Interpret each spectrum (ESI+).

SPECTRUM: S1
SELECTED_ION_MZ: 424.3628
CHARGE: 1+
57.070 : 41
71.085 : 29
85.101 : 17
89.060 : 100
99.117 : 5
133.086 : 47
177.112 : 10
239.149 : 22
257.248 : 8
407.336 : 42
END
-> Likely Laureth-5, CCCCCCCCCCCCOCCOCCOCCOCCOCCO or a close isomer (C22H46O6, [M+NH4]+). Class: Organooxygen compounds. Estimated probability 0.74. Elutes at 492 s.
Possible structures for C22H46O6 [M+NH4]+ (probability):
  Laureth-5, CCCCCCCCCCCCOCCOCCOCCOCCOCCO: 0.74
  something else: 0.26
Peak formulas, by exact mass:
  57.070 = C4H9+
  71.085 = C5H11+
  85.101 = C6H13+
  99.117 = C7H15+
  239.149 = C10H23O6+
  407.336 = C22H47O6+ loss of NH3

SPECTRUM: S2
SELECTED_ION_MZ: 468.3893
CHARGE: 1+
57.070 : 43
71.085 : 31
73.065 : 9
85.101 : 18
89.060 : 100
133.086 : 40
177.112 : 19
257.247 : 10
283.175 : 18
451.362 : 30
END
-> Tentatively Hexaethylene glycol monododecyl ether, CCCCCCCCCCCCOCCOCCOCCOCCOCCOCCO or a related isomer (C24H50O7, [M+NH4]+). Class: Organooxygen compounds. Estimated probability 0.57. Elutes at 492 s.
Possible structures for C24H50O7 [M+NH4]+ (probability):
  Hexaethylene glycol monododecyl ether, CCCCCCCCCCCCOCCOCCOCCOCCOCCOCCO: 0.57
  something else: 0.43
Peak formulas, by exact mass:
  57.070 = C4H9+
  71.085 = C5H11+
  73.065 = C4H9O+
  85.101 = C6H13+
  257.247 = C16H33O2+
  283.175 = C12H27O7+
  451.362 = C24H51O7+ loss of NH3

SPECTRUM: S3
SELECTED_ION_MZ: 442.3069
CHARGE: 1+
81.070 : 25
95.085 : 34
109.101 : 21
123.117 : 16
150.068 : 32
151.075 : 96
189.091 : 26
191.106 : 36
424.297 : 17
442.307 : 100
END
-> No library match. Ranked ion formulas (unconfirmed): C26H40N3O3+, score 0.74. Top candidate: [M+H]+ of C26H39N3O3. If C26H40N3O3+: fragment formulas: 424.297 C26H38N3O2+, 191.106 C12H15O2+, 189.091 C12H13O2+, 151.075 C9H11O2+, 123.117 C9H15+, 109.101 C8H13+, 95.085 C7H11+, 81.070 C6H9+. Losses from the precursor: H2O to 424.297. Elutes at 495 s.

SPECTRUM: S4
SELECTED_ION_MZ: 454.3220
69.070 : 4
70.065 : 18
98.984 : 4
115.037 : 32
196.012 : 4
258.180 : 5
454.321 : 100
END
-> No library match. Formula: undetermined. Small ions: 70.065 C4H8N+, 69.070 C5H9+. Possible markers: 70.065 (proline immonium). Elutes at 498 s.

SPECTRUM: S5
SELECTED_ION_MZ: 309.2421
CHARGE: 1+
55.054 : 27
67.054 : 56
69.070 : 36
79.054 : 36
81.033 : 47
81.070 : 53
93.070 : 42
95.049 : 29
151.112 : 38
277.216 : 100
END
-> A weak lead: FA 18:3;O methyl ester, C19H32O3, [M+H]+. Estimated probability 0.63. Elutes at 491 s.
Peak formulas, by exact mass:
  55.054 = C4H7+
  67.054 = C5H7+
  69.070 = C5H9+
  79.054 = C6H7+
  81.033 = C5H5O+
  81.070 = C6H9+
  93.070 = C7H9+
  95.049 = C6H7O+
  151.112 = C10H15O+
  277.216 = C18H29O2+ loss of CH4O

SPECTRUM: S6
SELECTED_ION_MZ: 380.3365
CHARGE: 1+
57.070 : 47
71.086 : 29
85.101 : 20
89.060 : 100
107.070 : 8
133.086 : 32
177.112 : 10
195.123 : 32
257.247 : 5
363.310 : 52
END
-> Likely 3,6,9,12-Tetraoxatetracosan-1-ol, CCCCCCCCCCCCOCCOCCOCCOCCO or a close isomer (C20H42O5, [M+NH4]+). Class: Organooxygen compounds. Estimated probability 0.79. Elutes at 492 s.
Possible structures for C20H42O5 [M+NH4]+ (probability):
  3,6,9,12-Tetraoxatetracosan-1-ol, CCCCCCCCCCCCOCCOCCOCCOCCO: 0.79
  2-[2-[2-[2-(5-methylundecoxy)ethoxy]ethoxy]ethoxy]ethanol, CCCCCCC(C)CCCCOCCOCCOCCOCCO: 0.05
  something else: 0.16
Peak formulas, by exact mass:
  57.070 = C4H9+
  71.086 = C5H11+
  85.101 = C6H13+
  107.070 = C4H11O3+
  195.123 = C8H19O5+
  363.310 = C20H43O5+ loss of NH3

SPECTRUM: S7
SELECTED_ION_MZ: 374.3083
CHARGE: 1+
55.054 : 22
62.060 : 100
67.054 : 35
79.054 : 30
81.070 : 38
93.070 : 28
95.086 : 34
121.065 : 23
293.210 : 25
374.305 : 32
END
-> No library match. Ranked ion formulas (unconfirmed): C21H44NO2S+, score 0.34. Small ions: 121.065 C8H9O+, 95.086 C7H11+, 93.070 C7H9+, 81.070 C6H9+, 79.054 C6H7+, 67.054 C5H7+, 62.060 C2H8NO+, 55.054 C4H7+. Elutes at 494 s.

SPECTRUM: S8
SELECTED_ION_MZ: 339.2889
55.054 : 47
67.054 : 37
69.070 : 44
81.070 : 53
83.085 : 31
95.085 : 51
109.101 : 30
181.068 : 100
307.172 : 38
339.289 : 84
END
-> Composition C21H39O3+; not identified further. Class: Glycerolipids. May be an in-source fragment. Estimated probability 1.00. Elutes at 498 s.
Peak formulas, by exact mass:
  55.054 = C4H7+
  67.054 = C5H7+
  69.070 = C5H9+
  81.070 = C6H9+
  83.085 = C6H11+
  95.085 = C7H11+
  109.101 = C8H13+
  339.289 = precursor

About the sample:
Organism or sample type: Mus musculus
Acquired on: Q Exactive
Sample: material: feces; genotype: Baat knockout; extract: 70% methanol
Project: BAAT knockout mouse metabolome
Tags: Mouse, bile acid, BAAT
Accession: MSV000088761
